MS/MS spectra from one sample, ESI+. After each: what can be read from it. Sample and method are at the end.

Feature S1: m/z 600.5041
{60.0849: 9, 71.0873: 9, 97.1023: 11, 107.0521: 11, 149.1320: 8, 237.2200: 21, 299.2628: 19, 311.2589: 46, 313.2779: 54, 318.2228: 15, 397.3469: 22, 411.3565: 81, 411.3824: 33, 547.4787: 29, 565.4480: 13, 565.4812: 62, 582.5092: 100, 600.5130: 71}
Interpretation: By mass alone: 97.1023 C7H13+, 71.0873 C5H11+. No confident formula. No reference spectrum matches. Retention 10.3 min.

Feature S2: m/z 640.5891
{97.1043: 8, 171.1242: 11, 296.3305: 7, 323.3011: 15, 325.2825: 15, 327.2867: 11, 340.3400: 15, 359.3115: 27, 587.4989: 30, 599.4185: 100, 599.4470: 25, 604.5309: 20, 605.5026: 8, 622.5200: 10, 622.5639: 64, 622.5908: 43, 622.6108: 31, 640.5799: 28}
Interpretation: Tentative composition C39H78NO5+. Some main peaks are unassigned, so the spectrum may be mixed. Retention 10.3 min.

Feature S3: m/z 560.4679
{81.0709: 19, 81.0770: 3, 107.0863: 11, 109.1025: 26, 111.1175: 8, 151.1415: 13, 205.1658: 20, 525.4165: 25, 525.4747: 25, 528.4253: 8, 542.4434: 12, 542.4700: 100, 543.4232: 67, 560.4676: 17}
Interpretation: Tentative composition C35H62NO4+. This ion alone may not settle the call. Retention 10.3 min.

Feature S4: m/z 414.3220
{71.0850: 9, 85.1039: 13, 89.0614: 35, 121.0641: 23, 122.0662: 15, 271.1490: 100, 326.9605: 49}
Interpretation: By mass alone: 89.0614 C4H9O2+, 71.0850 C5H11+. No confident formula. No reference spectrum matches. Retention 10.4 min.

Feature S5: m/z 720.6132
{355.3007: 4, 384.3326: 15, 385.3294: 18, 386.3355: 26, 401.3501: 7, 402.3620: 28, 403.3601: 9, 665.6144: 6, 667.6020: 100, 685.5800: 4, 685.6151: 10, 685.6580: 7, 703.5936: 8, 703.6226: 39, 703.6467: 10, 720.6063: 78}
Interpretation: Tentative composition C42H83NNaO6+. This ion alone may not settle the call. Retention 10.4 min.

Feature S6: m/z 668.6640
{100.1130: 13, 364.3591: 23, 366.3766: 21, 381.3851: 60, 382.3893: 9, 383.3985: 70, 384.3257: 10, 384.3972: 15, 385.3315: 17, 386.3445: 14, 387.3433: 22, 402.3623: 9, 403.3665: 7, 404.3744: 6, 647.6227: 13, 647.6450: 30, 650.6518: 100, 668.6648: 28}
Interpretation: Neutral losses: H2O to 650.6518. By mass alone: 100.1130 C6H14N+. Tentative formulas, best first: C41H86N3O3+ (score 0.09, explains 69%). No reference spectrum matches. Retention 10.5 min.

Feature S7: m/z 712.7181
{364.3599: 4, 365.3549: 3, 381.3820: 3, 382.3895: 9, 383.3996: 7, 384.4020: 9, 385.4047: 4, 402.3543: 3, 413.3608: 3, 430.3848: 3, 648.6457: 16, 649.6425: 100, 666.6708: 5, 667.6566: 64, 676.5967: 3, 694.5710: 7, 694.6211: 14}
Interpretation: Neutral losses: C2H7N to 667.6566. Tentative formulas, best first: C45H94NO4+ (score 0.46, explains 54%). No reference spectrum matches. Retention 10.5 min.

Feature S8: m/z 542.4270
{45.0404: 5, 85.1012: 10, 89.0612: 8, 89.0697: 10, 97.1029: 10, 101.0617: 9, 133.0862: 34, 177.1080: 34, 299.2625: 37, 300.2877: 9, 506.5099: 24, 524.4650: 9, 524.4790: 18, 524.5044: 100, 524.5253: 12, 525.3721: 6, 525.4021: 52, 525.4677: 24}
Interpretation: Neutral losses: NH3 to 525.4021. By mass alone: 97.1029 C7H13+, 89.0697 C3H9N2O+, 89.0612 C4H9O2+, 85.1012 C6H13+. No confident formula. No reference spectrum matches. Retention 10.7 min.

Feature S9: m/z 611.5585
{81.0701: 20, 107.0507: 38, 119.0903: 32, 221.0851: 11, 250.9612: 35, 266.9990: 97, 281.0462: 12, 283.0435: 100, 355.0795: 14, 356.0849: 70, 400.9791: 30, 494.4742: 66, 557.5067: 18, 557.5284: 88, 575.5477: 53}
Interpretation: Neutral losses: 3 H2O to 557.5284. By mass alone: 81.0701 C6H9+. No confident formula. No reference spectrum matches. Retention 10.7 min.

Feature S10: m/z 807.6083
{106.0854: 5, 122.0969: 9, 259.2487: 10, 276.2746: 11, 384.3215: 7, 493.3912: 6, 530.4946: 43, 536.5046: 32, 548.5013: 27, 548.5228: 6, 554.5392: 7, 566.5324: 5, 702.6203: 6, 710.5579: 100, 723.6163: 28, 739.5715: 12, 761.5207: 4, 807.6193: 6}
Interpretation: By mass alone: 122.0969 C8H12N+, 106.0854 C4H12NO2+. No confident formula. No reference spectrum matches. Retention 10.7 min.

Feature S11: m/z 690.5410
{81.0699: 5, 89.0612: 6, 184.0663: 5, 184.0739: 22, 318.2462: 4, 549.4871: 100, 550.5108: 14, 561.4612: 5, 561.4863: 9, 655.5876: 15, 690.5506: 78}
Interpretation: By mass alone: 89.0612 C4H9O2+. Tentative formulas, best first: C38H77NO7P+ (score 0.32, explains 89%). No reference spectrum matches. Retention 10.8 min.

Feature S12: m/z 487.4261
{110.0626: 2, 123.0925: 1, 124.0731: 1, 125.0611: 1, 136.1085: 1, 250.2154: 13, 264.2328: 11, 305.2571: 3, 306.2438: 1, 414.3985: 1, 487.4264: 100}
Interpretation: Tentatively CCCCCCCCCCCc1nc(Cc2nc(CCCCCCCCCCC)oc2C)c(C)o1 or a related isomer (C31H54N2O2, [M+H]+). Retention 10.8 min.
Assigned peaks: 123.0925 = C7H11N2+ | 125.0611 = C7H9O2+ | 250.2154 = C16H28NO+ | 264.2328 = C17H30NO+ | 305.2571 = C19H33N2O+ | 306.2438 = C19H32NO2+ | 487.4264 = precursor
Ranked candidates for C31H54N2O2 [M+H]+: CCCCCCCCCCCc1nc(Cc2nc(CCCCCCCCCCC)oc2C)c(C)o1 (0.57) | not listed (0.43)

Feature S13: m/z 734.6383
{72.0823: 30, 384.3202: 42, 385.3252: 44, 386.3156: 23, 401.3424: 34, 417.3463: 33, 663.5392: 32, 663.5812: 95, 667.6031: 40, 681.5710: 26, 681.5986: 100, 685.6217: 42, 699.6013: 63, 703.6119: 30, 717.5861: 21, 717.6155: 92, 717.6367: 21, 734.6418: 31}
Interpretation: Neutral losses: NH3 to 717.6155, H2O + NH3 to 699.6013. By mass alone: 72.0823 C4H10N+. Tentative formulas, best first: C44H84N3O5+ (score 0.28, explains 85%). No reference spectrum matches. Retention 10.9 min.

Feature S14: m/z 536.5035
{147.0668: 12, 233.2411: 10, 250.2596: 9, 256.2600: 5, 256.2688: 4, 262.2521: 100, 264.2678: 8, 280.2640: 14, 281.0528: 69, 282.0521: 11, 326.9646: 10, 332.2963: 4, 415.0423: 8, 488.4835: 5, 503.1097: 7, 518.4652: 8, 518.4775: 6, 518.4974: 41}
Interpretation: A weak lead: Cer 34:2;O2, C34H65NO3, [M+H]+. Retention 11.0 min.
Assigned peaks: 262.2521 = C18H32N+ | 264.2678 = C18H34N+ | 280.2640 = C18H34NO+ | 488.4835 = C33H62NO+ | 518.4974 = C34H64NO2+

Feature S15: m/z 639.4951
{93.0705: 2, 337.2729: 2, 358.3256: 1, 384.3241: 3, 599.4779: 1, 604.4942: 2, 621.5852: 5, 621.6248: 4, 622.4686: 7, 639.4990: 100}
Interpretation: Neutral losses: NH3 to 622.4686. By mass alone: 93.0705 C7H9+. No confident formula. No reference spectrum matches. Retention 11.0 min.

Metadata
Source given for the study: unidentified soil organisms
Instrument: TripleTOF 5600
Study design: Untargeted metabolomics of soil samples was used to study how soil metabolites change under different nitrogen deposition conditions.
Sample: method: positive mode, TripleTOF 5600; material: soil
Dataset: Nitrogen deposition soil samples
Repository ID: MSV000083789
